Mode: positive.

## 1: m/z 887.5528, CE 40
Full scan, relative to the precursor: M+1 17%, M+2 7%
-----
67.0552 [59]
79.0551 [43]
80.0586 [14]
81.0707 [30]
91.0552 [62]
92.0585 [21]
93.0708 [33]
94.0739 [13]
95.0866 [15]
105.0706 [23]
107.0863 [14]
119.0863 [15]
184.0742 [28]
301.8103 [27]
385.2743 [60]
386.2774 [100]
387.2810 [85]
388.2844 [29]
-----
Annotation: Fragments with one fitting formula: 119.0863 C9H11+, 107.0863 C8H11+, 105.0706 C8H9+, 95.0866 C7H11+, 93.0708 C7H9+, 91.0552 C7H7+, 81.0707 C6H9+, 79.0551 C6H7+. Often a marker: 91.0552 (benzyl or tropylium); isomers are possible. It comes off at 223 s.

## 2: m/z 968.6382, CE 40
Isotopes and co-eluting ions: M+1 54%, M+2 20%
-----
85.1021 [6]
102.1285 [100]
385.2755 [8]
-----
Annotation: Fragments with one fitting formula: 102.1285 C6H16N+, 85.1021 C6H13+. It comes off at 223 s.

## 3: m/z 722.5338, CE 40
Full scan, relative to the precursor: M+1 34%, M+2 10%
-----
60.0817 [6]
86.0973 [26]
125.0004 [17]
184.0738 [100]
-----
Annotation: A weak lead: PC 30:0;O, C38H76NO9P, [M+H]+. Estimated probability 0.74. It comes off at 224 s.
Assigned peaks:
- 184.0738 = C5H15NO4P+
- 125.0004 = C2H6O4P+
- 86.0973 = C5H12N+
- 60.0817 = C3H10N+

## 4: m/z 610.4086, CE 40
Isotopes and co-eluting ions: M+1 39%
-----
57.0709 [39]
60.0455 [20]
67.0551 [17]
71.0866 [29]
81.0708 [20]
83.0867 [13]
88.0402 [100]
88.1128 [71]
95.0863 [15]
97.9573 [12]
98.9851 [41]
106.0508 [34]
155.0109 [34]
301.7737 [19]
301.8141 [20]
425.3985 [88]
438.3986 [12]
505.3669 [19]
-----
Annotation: A weak lead: LPS 24:0, C30H60NO9P, [M+H]+. Estimated probability 0.66. It comes off at 225 s.
Assigned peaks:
- 505.3669 = C27H54O6P+
- 155.0109 = C3H8O5P+
- 106.0508 = C3H8NO3+
- 98.9851 = H4O4P+
- 95.0863 = C7H11+
- 88.1128 = C5H14N+
- 88.0402 = C3H6NO2+
- 83.0867 = C6H11+
- 81.0708 = C6H9+
- 71.0866 = C5H11+
- 67.0551 = C5H7+
- 60.0455 = C2H6NO+
- 57.0709 = C4H9+

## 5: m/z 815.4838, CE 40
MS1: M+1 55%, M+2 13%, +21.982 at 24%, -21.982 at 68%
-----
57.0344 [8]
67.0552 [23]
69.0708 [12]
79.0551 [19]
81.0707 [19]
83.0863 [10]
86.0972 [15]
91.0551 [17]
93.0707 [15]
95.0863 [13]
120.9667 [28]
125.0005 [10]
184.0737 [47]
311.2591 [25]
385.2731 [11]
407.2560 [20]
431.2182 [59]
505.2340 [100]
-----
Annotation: Fragments with one fitting formula: 95.0863 C7H11+, 93.0707 C7H9+, 91.0551 C7H7+, 86.0972 C5H12N+, 83.0863 C6H11+, 81.0707 C6H9+, 79.0551 C6H7+, 69.0708 C5H9+. Often a marker: 91.0551 (benzyl or tropylium); isomers are possible. It comes off at 225 s.

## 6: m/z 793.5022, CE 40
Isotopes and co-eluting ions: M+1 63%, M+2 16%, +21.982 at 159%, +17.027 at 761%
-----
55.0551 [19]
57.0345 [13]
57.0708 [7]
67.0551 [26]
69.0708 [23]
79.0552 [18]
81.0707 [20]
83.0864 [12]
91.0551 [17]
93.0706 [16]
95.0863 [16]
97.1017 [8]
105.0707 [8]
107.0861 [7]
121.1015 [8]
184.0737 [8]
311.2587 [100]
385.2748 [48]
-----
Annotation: Ion formula C44H74O10P+; adduct and structure open. Class: Glycerophospholipids. Estimated probability 0.92. It comes off at 225 s.
Assigned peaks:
- 385.2748 = C18H42O6P+
- 121.1015 = C9H13+
- 107.0861 = C8H11+
- 105.0707 = C8H9+
- 97.1017 = C7H13+
- 95.0863 = C7H11+
- 93.0706 = C7H9+
- 91.0551 = C7H7+
- 83.0864 = C6H11+
- 81.0707 = C6H9+
- 79.0552 = C6H7+
- 69.0708 = C5H9+
- 67.0551 = C5H7+
- 57.0708 = C4H9+
- 57.0345 = C3H5O+
- 55.0551 = C4H7+

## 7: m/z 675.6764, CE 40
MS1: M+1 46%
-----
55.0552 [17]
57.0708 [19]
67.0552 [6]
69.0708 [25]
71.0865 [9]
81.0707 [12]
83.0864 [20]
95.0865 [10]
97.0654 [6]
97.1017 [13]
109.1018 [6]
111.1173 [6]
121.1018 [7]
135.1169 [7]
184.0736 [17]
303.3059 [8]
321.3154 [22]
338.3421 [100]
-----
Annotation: Ion formula probably C44H87N2O2+. It comes off at 226 s.

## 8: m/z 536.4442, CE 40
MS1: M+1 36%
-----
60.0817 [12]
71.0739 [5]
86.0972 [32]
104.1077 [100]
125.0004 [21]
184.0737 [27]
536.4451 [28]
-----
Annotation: Ion formula probably C29H63NO5P+. Class: Glycerophospholipids. Estimated probability 0.80. It comes off at 226 s.
Assigned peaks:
- 536.4451 = precursor
- 184.0737 = C5H15NO4P+
- 125.0004 = C2H6O4P+
- 104.1077 = C5H14NO+
- 86.0972 = C5H12N+
- 60.0817 = C3H10N+

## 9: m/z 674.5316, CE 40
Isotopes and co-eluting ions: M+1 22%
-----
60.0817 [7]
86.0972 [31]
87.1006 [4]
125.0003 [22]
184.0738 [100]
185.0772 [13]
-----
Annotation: [M+H]+ of SM 32:2;O2, C37H73N2O6P. The selected precursor is its M+1 isotope peak. Estimated probability 0.91. It comes off at 227 s.

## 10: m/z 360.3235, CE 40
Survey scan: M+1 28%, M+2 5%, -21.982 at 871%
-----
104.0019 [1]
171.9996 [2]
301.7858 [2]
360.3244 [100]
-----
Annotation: Ion formula C22H43NNaO+; adduct and structure open. Another ion of the same compound would help confirm this. It comes off at 227 s.

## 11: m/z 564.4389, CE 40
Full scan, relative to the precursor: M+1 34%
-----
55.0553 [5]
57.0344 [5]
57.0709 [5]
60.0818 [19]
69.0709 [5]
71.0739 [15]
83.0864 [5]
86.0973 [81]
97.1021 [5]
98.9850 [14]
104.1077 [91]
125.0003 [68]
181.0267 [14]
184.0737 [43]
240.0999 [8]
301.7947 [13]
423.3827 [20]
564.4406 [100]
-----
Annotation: C30H63NO6P+; most likely C30H62NO6P as [M+H]+. No structure assigned. Class: Glycerophospholipids. Estimated probability 0.88. It comes off at 227 s.
Assigned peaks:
- 564.4406 = precursor
- 184.0737 = C5H15NO4P+
- 181.0267 = C5H10O5P+
- 125.0003 = C2H6O4P+
- 104.1077 = C5H14NO+
- 98.9850 = H4O4P+
- 97.1021 = C7H13+
- 86.0973 = C5H12N+
- 83.0864 = C6H11+
- 69.0709 = C5H9+
- 60.0818 = C3H10N+
- 57.0709 = C4H9+
- 57.0344 = C3H5O+
- 55.0553 = C4H7+

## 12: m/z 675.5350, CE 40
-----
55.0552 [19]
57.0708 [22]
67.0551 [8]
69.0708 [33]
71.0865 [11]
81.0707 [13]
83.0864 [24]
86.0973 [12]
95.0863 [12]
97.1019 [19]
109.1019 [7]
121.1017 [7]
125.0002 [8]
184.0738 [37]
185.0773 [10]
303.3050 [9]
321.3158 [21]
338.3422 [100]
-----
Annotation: Ion formula probably C37H74N2O6P+. The selected precursor is its M+2 isotope peak. Estimated probability 0.84. The spectrum may be mixed. It comes off at 227 s.

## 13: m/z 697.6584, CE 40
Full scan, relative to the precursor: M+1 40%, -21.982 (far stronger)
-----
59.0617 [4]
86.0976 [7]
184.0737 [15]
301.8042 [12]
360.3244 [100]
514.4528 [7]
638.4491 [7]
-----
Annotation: Ion formula probably C44H86N2NaO2+. It comes off at 228 s.

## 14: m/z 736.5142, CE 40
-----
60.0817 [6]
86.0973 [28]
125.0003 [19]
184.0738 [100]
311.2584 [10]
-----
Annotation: A weak lead: PC 30:1;O2, C38H74NO10P, [M+H]+. Estimated probability 0.80. The spectrum may be mixed. It comes off at 228 s.
Assigned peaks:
- 184.0738 = C5H15NO4P+
- 125.0003 = C2H6O4P+
- 86.0973 = C5H12N+
- 60.0817 = C3H10N+

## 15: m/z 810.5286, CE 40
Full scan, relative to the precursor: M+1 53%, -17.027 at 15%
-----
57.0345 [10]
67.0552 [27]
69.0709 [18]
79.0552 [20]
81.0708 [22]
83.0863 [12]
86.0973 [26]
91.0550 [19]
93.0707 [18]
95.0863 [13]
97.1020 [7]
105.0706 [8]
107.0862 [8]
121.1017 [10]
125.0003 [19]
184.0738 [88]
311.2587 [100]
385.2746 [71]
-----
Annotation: Ion formula probably C44H77NO10P+. Class: Glycerophospholipids. Estimated probability 0.86. It comes off at 229 s.
Assigned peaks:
- 385.2746 = C18H42O6P+
- 184.0738 = C5H15NO4P+
- 125.0003 = C2H6O4P+
- 121.1017 = C9H13+
- 107.0862 = C8H11+
- 105.0706 = C8H9+
- 97.1020 = C7H13+
- 95.0863 = C7H11+
- 93.0707 = C7H9+
- 91.0550 = C7H7+
- 86.0973 = C5H12N+
- 83.0863 = C6H11+
- 81.0708 = C6H9+
- 79.0552 = C6H7+
- 69.0709 = C5H9+
- 67.0552 = C5H7+
- 57.0345 = C3H5O+

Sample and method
Organism: Homo sapiens; Rickettsia parkeri
Acquired on: Thermo Q Exactive HF hybrid Orbitrap
Time: 4 days
Treatment: Rickettsia parkeri infection
Material: A549 cells
Strain: A549
Data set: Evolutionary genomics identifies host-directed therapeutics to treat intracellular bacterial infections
